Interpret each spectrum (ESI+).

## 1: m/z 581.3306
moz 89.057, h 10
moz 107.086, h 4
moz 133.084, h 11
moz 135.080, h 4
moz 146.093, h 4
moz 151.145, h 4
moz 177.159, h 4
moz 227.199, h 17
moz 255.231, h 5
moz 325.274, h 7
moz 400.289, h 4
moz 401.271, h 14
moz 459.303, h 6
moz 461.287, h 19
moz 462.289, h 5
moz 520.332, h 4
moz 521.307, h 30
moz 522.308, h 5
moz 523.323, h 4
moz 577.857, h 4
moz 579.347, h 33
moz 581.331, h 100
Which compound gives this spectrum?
Tentative composition C29H50NaO10+. A better scan would help confirm this. Observed at 401 s.

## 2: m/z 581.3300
moz 89.058, h 11
moz 121.100, h 4
moz 133.083, h 4
moz 135.111, h 4
moz 146.094, h 3
moz 163.145, h 3
moz 177.112, h 8, ann C8H17O4+
moz 189.160, h 3
moz 227.199, h 15, ann C14H27O2+
moz 255.234, h 7
moz 259.240, h 3
moz 325.274, h 4, ann C20H37O3+
moz 401.263, h 10
moz 461.289, h 13
moz 462.291, h 6
moz 519.331, h 6, ann C28H48NaO7+ (loss of CH2O3)
moz 521.309, h 31
moz 522.314, h 11
moz 577.861, h 5
moz 578.352, h 5
moz 579.341, h 20
moz 581.329, h 100, ann C29H50NaO10+ (precursor)
Best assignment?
Tentative composition C29H50NaO10+. A better scan would help confirm this. Observed at 402 s.

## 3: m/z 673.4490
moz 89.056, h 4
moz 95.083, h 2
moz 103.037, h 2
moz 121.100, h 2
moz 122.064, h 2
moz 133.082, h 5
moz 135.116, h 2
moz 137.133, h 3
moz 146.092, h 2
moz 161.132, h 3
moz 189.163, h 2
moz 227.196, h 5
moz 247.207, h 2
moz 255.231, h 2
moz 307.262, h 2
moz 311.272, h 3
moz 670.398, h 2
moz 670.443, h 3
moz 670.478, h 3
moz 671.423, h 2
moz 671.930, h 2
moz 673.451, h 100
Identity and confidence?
Tentative composition C36H65O11+. A better scan would help confirm this. Observed at 402 s.

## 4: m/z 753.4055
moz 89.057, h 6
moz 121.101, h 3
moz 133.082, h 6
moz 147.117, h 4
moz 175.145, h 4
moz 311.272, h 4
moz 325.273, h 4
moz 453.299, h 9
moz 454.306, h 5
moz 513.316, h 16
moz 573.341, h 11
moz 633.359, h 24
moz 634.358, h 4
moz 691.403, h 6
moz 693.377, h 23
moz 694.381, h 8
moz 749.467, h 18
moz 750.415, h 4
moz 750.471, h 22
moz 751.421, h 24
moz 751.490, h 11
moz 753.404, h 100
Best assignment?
Precursor loses C6H12O6 to 573.341. Low-mass fragments fit 147.117 C11H15+, 121.101 C9H13+. Observed at 403 s.

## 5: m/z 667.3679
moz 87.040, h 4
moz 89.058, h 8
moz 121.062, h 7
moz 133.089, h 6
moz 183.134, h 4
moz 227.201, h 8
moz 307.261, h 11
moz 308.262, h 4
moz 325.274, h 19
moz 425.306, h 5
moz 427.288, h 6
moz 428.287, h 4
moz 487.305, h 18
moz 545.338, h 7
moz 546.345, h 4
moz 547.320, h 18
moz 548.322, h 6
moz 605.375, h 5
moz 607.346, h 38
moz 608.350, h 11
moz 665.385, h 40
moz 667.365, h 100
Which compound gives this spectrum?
Precursor loses C2H4O2 to 607.346, C6H12O6 to 487.305. Observed at 403 s.

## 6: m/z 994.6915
moz 89.058, h 8
moz 121.097, h 5
moz 133.084, h 10
moz 135.078, h 4
moz 143.084, h 3
moz 177.110, h 5
moz 179.106, h 4, ann C11H15O2+
moz 253.193, h 3
moz 255.231, h 100, ann C16H31O2+
moz 256.234, h 13
moz 433.301, h 6
moz 695.376, h 6
moz 753.437, h 4
moz 755.389, h 4
moz 815.434, h 4
moz 875.446, h 8
moz 935.466, h 13
moz 990.599, h 5
moz 991.532, h 7
moz 992.128, h 5
moz 992.525, h 5
moz 994.686, h 37, ann C48H100NO19+ (precursor)
What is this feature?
Tentatively CCCCCCCCCCCCCC(=O)OCCOCCOCCOCCOCCOCCOCCOCCOCCOCCOCCOCCOCCOCCOCCOCCOCCO or a related isomer (C48H96O19, [M+NH4]+). A better scan would help confirm this. Observed at 404 s.
Structure candidates for C48H96O19 [M+NH4]+, most likely first: CCCCCCCCCCCCCC(=O)OCCOCCOCCOCCOCCOCCOCCOCCOCCOCCOCCOCCOCCOCCOCCOCCOCCO: 0.63; not listed: 0.37

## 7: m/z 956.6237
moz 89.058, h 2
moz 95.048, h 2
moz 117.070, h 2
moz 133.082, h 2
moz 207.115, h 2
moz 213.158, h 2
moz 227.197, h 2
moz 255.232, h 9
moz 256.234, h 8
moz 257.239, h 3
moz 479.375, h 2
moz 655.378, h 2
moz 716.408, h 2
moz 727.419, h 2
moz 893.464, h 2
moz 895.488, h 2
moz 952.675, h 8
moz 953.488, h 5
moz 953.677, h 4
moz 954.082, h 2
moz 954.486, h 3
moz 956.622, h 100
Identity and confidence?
Low-mass fragments fit 117.070 C9H9+. Observed at 405 s.

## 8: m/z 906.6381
moz 89.058, h 8
moz 133.086, h 9
moz 177.112, h 4
moz 255.231, h 100, ann C16H31O2+
moz 256.234, h 18
moz 889.600, h 3
moz 890.619, h 3
moz 906.638, h 79, ann C44H92NO17+ (precursor)
What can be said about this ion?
[M+NH4]+ of C44H88O17; probably CCCCCCCCCCCCCC(=O)OCCOCCOCCOCCOCCOCCOCCOCCOCCOCCOCCOCCOCCOCCOCCO or a near isomer. Class: Fatty Acyls. Observed at 405 s.
Structure candidates for C44H88O17 [M+NH4]+, most likely first: CCCCCCCCCCCCCC(=O)OCCOCCOCCOCCOCCOCCOCCOCCOCCOCCOCCOCCOCCOCCOCCO: 0.77; not listed: 0.23

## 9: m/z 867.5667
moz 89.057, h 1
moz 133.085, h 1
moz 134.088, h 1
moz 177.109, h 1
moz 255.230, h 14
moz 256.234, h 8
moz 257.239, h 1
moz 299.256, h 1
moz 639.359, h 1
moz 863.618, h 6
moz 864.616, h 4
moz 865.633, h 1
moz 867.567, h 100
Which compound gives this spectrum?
Tentative composition C42H84NaO16+. This ion alone may not settle the call. Observed at 406 s.

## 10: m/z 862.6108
moz 89.058, h 6
moz 133.084, h 9
moz 177.112, h 3
moz 255.231, h 100, ann C16H31O2+
moz 256.234, h 17
moz 862.611, h 40, ann C42H88NO16+ (precursor)
What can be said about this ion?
[M+NH4]+ of C42H84O16; probably CCCCCCCCCCCCCC(=O)OCCOCCOCCOCCOCCOCCOCCOCCOCCOCCOCCOCCOCCOCCO or a near isomer. Class: Fatty Acyls. Observed at 406 s.
Structure candidates for C42H84O16 [M+NH4]+, most likely first: CCCCCCCCCCCCCC(=O)OCCOCCOCCOCCOCCOCCOCCOCCOCCOCCOCCOCCOCCOCCO: 0.78; not listed: 0.22

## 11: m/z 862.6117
moz 89.058, h 6
moz 133.084, h 8
moz 177.111, h 4
moz 255.231, h 100, ann C16H31O2+
moz 256.234, h 15
moz 862.611, h 41, ann C42H88NO16+ (precursor)
Annotation?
[M+NH4]+ of C42H84O16; probably CCCCCCCCCCCCCC(=O)OCCOCCOCCOCCOCCOCCOCCOCCOCCOCCOCCOCCOCCOCCO or a near isomer. Class: Fatty Acyls. Observed at 407 s.
Structure candidates for C42H84O16 [M+NH4]+, most likely first: CCCCCCCCCCCCCC(=O)OCCOCCOCCOCCOCCOCCOCCOCCOCCOCCOCCOCCOCCOCCO: 0.78; not listed: 0.22

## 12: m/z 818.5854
moz 89.058, h 5
moz 133.084, h 7
moz 177.111, h 3
moz 255.231, h 100, ann C16H31O2+
moz 256.234, h 18
moz 818.583, h 40, ann C40H84NO15+ (precursor)
Annotation?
[M+NH4]+ of C40H80O15; probably CCCCCCCCCCCCCC(=O)OCCOCCOCCOCCOCCOCCOCCOCCOCCOCCOCCOCCOCCO or a near isomer. Class: Fatty Acyls. Observed at 407 s.
Structure candidates for C40H80O15 [M+NH4]+, most likely first: CCCCCCCCCCCCCC(=O)OCCOCCOCCOCCOCCOCCOCCOCCOCCOCCOCCOCCOCCO: 0.78; not listed: 0.22

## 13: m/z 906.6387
moz 89.058, h 7
moz 133.085, h 9
moz 177.111, h 3
moz 255.231, h 100, ann C16H31O2+
moz 256.234, h 14
moz 906.637, h 44, ann C44H92NO17+ (precursor)
Which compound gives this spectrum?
[M+NH4]+ of C44H88O17; probably CCCCCCCCCCCCCC(=O)OCCOCCOCCOCCOCCOCCOCCOCCOCCOCCOCCOCCOCCOCCOCCO or a near isomer. Class: Fatty Acyls. Observed at 407 s.
Structure candidates for C44H88O17 [M+NH4]+, most likely first: CCCCCCCCCCCCCC(=O)OCCOCCOCCOCCOCCOCCOCCOCCOCCOCCOCCOCCOCCOCCOCCO: 0.78; not listed: 0.22

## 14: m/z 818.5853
moz 89.058, h 6
moz 133.085, h 8
moz 255.231, h 100, ann C16H31O2+
moz 256.234, h 16
moz 801.558, h 6, ann C40H81O15+ (loss of NH3)
moz 818.585, h 67, ann C40H84NO15+ (precursor)
Annotation?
[M+NH4]+ of C40H80O15; probably CCCCCCCCCCCCCC(=O)OCCOCCOCCOCCOCCOCCOCCOCCOCCOCCOCCOCCOCCO or a near isomer. Class: Fatty Acyls. Observed at 408 s.
Structure candidates for C40H80O15 [M+NH4]+, most likely first: CCCCCCCCCCCCCC(=O)OCCOCCOCCOCCOCCOCCOCCOCCOCCOCCOCCOCCOCCO: 0.78; not listed: 0.22

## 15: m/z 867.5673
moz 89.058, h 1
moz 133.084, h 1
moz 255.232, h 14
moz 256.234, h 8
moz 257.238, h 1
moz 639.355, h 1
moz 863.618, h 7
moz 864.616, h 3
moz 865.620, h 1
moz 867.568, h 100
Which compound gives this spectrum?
Tentative composition C42H84NaO16+. This ion alone may not settle the call. Observed at 408 s.

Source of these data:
Sample origin: Homo sapiens
Instrument: maXis impact HD
Study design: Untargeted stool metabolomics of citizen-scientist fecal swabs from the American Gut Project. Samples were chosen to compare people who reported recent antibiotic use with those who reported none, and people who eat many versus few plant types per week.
Extract: 90% ethanol-water
Material: stool (fecal swab)
Method: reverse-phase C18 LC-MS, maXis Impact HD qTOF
Study: American Gut Phase 1 - Metabolomics
Keywords: human, stool, fecal, metabolome
Accession: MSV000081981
